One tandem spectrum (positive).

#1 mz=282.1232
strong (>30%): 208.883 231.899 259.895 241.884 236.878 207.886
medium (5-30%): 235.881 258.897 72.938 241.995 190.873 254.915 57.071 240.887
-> By mass alone: 57.071 C4H9+. No confident formula. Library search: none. Eluted at 5.7 min.

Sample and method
Species: Mus musculus
Acquired on: Q Exactive Plus
Study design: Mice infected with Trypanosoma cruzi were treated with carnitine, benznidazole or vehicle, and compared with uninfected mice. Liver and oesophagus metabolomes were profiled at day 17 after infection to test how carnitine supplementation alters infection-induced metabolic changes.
Run details: method: C8 column, positive mode, Q Exactive Plus; material: oesophagus; health: acute Chagas disease; time: 17 days after infection; treatment: infected, vehicle (water); strain: C3H/HeJ
Study: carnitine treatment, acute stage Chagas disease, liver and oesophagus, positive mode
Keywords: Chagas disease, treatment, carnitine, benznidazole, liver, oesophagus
